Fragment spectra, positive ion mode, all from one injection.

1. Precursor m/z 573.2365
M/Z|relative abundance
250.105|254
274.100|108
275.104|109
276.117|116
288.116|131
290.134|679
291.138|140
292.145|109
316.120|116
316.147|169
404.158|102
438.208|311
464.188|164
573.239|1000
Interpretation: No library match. Formula: undetermined. Eluted at 247 s.

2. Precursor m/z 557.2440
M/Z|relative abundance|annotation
250.103|124|
274.101|81|C19H13FN+
276.114|61|
288.116|60|C20H15FN+
290.133|114|C20H17FN+
291.139|68|
292.151|89|
316.110|74|
316.150|44|C22H19FN+
438.211|301|
439.214|75|
464.187|140|
465.188|44|
557.245|1000|precursor
Interpretation: Ion C33H34FN2O5+, likely [M+H]+ of C33H33FN2O5; structure open. Estimated probability 0.92. Eluted at 251 s.
Possible structures for C33H33FN2O5 [M+H]+ (probability): CC(C)c1c(C(=O)Nc2ccccc2)c(-c2ccccc2)c(-c2ccc(F)cc2)n1CCC(O)CC(=O)CC(=O)O 30%; none of these 70%

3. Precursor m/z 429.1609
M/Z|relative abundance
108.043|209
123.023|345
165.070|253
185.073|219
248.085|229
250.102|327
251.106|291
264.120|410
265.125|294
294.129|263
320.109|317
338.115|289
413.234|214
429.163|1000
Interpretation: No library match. Formula: undetermined. Eluted at 253 s.

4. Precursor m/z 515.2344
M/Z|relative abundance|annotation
92.049|181|C6H6N+
209.076|204|C15H10F+
237.090|185|
238.102|181|C16H13FN+
250.103|1000|C17H13FN+
251.107|342|
274.103|192|
292.151|181|
336.140|308|C21H19FNO2+
362.173|215|
396.192|554|C27H26NO2+
397.207|396|C27H26FN2+
422.180|442|C28H23FN2O+•
515.238|292|precursor
Interpretation: Ion C31H32FN2O4+, likely [M+H]+ of C31H31FN2O4; structure open. Likely class: Pyrroles. Estimated probability 0.80. Eluted at 258 s.
Possible structures for C31H31FN2O4 [M+H]+ (probability): CC(C)c1c(C(=O)Nc2ccccc2)c(-c2ccccc2)c(-c2ccc(F)cc2)n1CCC(O)CC(=O)O 39%; CCCc1c(C(=O)Nc2ccccc2)c(-c2ccccc2)c(-c2ccc(F)cc2)n1CCC(O)CC(=O)O 23%; CC(C)c1c(C(=O)Nc2ccccc2)c(-c2ccccc2)c(-c2ccc(F)cc2)n1CCCC(O)C(=O)O 6%; none of these 32%

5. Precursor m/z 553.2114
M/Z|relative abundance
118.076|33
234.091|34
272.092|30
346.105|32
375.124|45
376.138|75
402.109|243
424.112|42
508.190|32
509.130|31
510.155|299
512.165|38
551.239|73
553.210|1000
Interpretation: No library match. Formula: undetermined. Neutral losses: CH3NO to 508.190. Eluted at 265 s.

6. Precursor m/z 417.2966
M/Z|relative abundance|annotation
106.049|655|C3H8NO3+
145.059|529|C5H9N2O3+
237.226|388|
266.252|133|
284.263|167|
294.215|119|
312.252|1000|C18H34NO3+
313.253|250|
337.204|126|
381.280|176|
399.283|533|C21H39N2O5+ (loss of H2O)
400.289|376|
415.325|314|
417.297|145|precursor
Interpretation: Ion C21H41N2O6+, likely [M+H]+ of C21H40N2O6; structure open. This scan alone may not settle the call. Estimated probability 0.72. Eluted at 272 s.
Possible structures for C21H40N2O6 [M+H]+ (probability): CCCCCCCCCCCCCC(O)CC(=O)NCC(=O)NC(CO)C(=O)O (in silico) 9%; CCCCCCCCCCCCCCC(O)C(=O)NCC(=O)NC(CO)C(=O)O (in silico) 3%; none of these 88%

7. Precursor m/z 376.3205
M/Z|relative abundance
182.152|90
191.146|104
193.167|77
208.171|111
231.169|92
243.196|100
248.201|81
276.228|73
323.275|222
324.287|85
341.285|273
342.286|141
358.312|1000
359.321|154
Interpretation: Composition C24H42NO2+; not identified further. This scan alone may not settle the call. Eluted at 275 s.

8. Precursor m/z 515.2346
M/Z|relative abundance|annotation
196.067|89|
251.123|86|C18H16F+
279.116|82|
350.193|81|
378.188|317|
380.131|172|
380.203|138|
394.182|1000|
395.184|229|
469.229|115|C30H30FN2O2+ (loss of CH2O2)
470.140|88|
473.187|334|C28H26FN2O4+ (loss of C3H6)
497.226|85|
515.236|267|precursor
Interpretation: Tentative composition C31H32FN2O4+. Estimated probability 0.65. Eluted at 281 s.

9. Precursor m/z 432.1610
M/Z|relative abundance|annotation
94.064|117|C6H8N+
120.044|54|C7H6NO+
123.023|571|
180.080|67|
197.075|158|C14H10F+
198.072|251|C13H9FN+
213.067|67|
241.068|117|
269.060|307|
295.112|287|
304.114|176|C20H15FNO+
313.124|90|
344.108|1000|C22H15FNO2+ (loss of C4H8O2)
345.111|219|
Interpretation: Tentative composition C26H23FNO4+. Estimated probability 0.67. Eluted at 283 s.
Possible structures (probability): CC(C)C(=O)C1(C(=O)Nc2ccccc2)OC1(C(=O)c1ccc(F)cc1)c1ccccc1 as [M+H]+ 27%; CC(C)C1(O)OC(O)(c2ccc(F)cc2)C2(c3ccccc3)OC12C(=O)Nc1ccccc1 as [M+H-H2O]+ 4%; none of these 69%

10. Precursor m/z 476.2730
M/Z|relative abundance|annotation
118.919|77|
133.104|67|
136.931|203|
149.128|69|
154.940|120|
168.093|67|
276.055|77|
313.277|200|
364.978|91|
415.223|339|C19H37NaO6P+ (loss of C2H7NO)
433.233|1000|C19H39NaO7P+ (loss of C2H5N)
434.246|99|
467.205|83|
476.271|464|precursor
Interpretation: Tentatively the lipid LPE 16:0 (C21H44NO7P, [M+Na]+). Estimated probability 0.51. Eluted at 285 s.

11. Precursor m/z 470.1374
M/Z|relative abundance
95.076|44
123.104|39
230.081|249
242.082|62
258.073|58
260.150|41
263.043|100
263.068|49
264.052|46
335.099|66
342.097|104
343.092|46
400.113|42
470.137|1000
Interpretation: Tentative composition C26H22FNNaO5+. This ion alone may not settle the call. Eluted at 285 s.

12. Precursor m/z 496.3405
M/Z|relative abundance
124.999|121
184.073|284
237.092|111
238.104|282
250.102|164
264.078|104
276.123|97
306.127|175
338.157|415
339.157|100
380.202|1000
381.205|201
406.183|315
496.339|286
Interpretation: Tentative composition C24H51NO7P+. Some main peaks are unassigned, so the spectrum may be mixed. Eluted at 290 s.

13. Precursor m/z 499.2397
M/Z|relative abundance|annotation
104.107|81|C5H14NO+
184.076|171|
238.105|120|
250.101|118|C17H13FN+
276.121|65|
320.144|106|
338.157|171|
339.153|100|C25H20F+
380.203|1000|C24H27FNO2+
381.203|227|
406.179|173|
496.338|124|
497.351|104|
499.239|499|precursor
Interpretation: [M+H]+ of C31H31FN2O3; best candidate, uncertain: CC(C)c1c(C(=O)Nc2ccccc2)c(-c2ccccc2)c(-c2ccc(F)cc2)n1CCCCC(=O)O. Likely class: Pyrroles. This scan alone may not settle the call. Estimated probability 0.69. Eluted at 292 s.
Possible structures for C31H31FN2O3 [M+H]+ (probability): CC(C)c1c(C(=O)Nc2ccccc2)c(-c2ccccc2)c(-c2ccc(F)cc2)n1CCCCC(=O)O 69%; none of these 31%

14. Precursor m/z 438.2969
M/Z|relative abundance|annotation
88.037|37|
97.101|36|C7H13+
109.101|59|C8H13+
155.009|119|C3H8O5P+
198.048|49|
217.195|45|C16H25+
266.283|651|C18H36N+
267.294|56|
284.296|253|
285.316|37|
364.259|47|C18H39NO4P+ (loss of C3H6O2)
395.273|55|
420.284|312|C21H43NO5P+ (loss of H2O)
438.299|1000|precursor
Interpretation: Ion C21H45NO6P+, likely [M+H]+ of C21H44NO6P; structure open. Likely class: Glycerophospholipids. Estimated probability 0.93. Eluted at 297 s.

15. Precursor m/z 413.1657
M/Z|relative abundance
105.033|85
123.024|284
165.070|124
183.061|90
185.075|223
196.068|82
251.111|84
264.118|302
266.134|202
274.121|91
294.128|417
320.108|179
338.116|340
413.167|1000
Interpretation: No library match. Tentative formulas, best first: C20H24F3N2O4+ 0.78. If right, neutral C20H23F3N2O4, [M+H]+. If C20H24F3N2O4+: assigned ions: 338.116 C17H18F2NO4+, 185.075 C13H10F+, 123.024 C7H4FO+. Eluted at 302 s.

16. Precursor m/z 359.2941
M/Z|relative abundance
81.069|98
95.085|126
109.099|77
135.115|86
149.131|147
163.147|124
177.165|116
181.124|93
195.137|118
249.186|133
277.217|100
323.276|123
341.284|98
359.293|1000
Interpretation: [M+H-H2O]+ of C24H40O3; best candidate, uncertain: Lithocholic acid, CC(CCC(=O)O)C1CCC2C3CCC4CC(O)CCC4(C)C3CCC12C. Eluted at 307 s.

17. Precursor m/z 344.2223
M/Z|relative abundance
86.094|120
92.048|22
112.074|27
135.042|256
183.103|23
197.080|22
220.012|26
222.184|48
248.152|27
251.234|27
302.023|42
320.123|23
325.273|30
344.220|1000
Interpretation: Composition C21H30NO3+; not identified further. Eluted at 309 s.

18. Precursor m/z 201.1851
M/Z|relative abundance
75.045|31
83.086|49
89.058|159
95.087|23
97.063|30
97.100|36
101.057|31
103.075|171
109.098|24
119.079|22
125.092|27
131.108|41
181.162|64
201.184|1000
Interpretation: Composition C12H25O2+; not identified further. This scan alone may not settle the call. Eluted at 312 s.

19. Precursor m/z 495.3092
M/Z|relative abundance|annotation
81.069|141|C6H9+
83.084|111|
95.083|203|
98.985|664|
109.103|166|
155.012|1000|
161.135|79|
173.020|134|C3H10O6P+
199.159|79|
229.047|285|
305.184|87|C15H30O4P+
360.295|84|
434.273|84|
495.304|104|precursor
Interpretation: Tentative composition C24H48O8P+. Estimated probability 0.61. Eluted at 316 s.

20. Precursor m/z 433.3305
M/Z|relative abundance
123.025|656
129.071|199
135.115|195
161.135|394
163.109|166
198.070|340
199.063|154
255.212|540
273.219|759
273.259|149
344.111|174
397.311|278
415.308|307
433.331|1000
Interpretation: Tentative composition C27H45O4+. This scan alone may not settle the call. Some main peaks are unassigned, so the spectrum may be mixed. Eluted at 317 s.

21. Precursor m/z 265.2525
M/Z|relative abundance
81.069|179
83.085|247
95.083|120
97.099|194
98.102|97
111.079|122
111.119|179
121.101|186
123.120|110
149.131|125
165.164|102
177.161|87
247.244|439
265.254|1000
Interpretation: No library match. Formula: undetermined. Fragments with one fitting formula: 121.101 C9H13+, 83.085 C6H11+, 81.069 C6H9+. Eluted at 329 s.

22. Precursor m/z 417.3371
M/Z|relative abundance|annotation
81.069|73|C6H9+
95.083|63|
137.059|703|C8H9O2+
163.073|77|
165.089|153|C10H13O2+
175.075|66|C11H11O2+
177.091|101|C11H13O2+
203.107|114|C13H15O2+
207.102|334|C12H15O3+
207.208|80|
231.133|66|
399.292|162|
399.326|89|C27H43O2+ (loss of H2O)
417.337|1000|precursor
Interpretation: Tentative composition C27H45O3+. Estimated probability 0.83. Eluted at 332 s.

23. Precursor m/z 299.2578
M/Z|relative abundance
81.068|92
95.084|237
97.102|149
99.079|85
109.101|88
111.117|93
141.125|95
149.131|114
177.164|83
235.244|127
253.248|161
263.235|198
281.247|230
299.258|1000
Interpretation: Composition C18H35O3+; not identified further. This scan alone may not settle the call. Eluted at 334 s.

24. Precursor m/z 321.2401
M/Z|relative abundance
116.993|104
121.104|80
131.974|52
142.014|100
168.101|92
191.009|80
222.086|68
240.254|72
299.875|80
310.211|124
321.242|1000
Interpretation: Tentative composition C20H33O3+. This scan alone may not settle the call. Eluted at 334 s.

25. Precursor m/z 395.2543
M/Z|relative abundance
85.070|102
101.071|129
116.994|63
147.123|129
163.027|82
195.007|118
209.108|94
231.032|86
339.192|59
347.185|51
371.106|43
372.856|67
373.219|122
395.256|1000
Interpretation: Composition C24H36NaO3+; not identified further. This ion alone may not settle the call. Eluted at 336 s.

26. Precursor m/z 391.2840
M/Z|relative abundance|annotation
123.056|102|
137.059|1000|C8H9O2+
138.060|124|
149.095|105|C10H13O+
163.075|177|C10H11O2+
177.032|113|
177.091|669|C11H13O2+
189.107|105|
191.108|211|
205.119|109|
207.139|147|
318.213|117|
373.273|244|C24H37O3+ (loss of H2O)
374.266|128|
Interpretation: Ion C24H39O4+, likely [M+H]+ of C24H38O4; structure open. Estimated probability 0.79. Eluted at 338 s.

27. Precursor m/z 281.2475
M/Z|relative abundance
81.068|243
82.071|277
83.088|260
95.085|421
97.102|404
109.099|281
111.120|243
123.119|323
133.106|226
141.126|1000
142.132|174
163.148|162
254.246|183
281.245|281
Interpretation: Composition C18H33O2+; not identified further. This scan alone may not settle the call. Some main peaks are unassigned, so the spectrum may be mixed. Eluted at 341 s.

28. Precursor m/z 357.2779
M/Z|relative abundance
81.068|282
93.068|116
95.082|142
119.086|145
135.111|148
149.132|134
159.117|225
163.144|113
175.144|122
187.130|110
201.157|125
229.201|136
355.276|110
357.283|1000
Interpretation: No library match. Formula: undetermined. Fragments with one fitting formula: 159.117 C12H15+, 149.132 C11H17+, 119.086 C9H11+. Eluted at 345 s.

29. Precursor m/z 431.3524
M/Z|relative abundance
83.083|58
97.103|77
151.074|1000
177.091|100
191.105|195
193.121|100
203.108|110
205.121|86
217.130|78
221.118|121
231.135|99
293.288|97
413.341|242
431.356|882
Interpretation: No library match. Tentative formulas, best first: C28H47O3+ 0.94. If C28H47O3+: fragments: 413.341 C28H45O2+, 221.118 C13H17O3+, 205.121 C13H17O2+, 193.121 C12H17O2+, 191.105 C12H15O2+, 177.091 C11H13O2+, 151.074 C9H11O2+. Neutral losses: H2O to 413.341. Eluted at 350 s.

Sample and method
Organism: Homo sapiens
Mass spectrometer: maXis
Study design: Fecal samples from a twin cohort were analysed by untargeted LC-MS to find non-invasive biomarkers of disease severity in non-alcoholic fatty liver disease. Healthy participants are compared with people with liver cirrhosis.
Material: feces
Method: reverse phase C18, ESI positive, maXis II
Clinical group: healthy
Extract: methanol-water (1:1)
Title: twin study
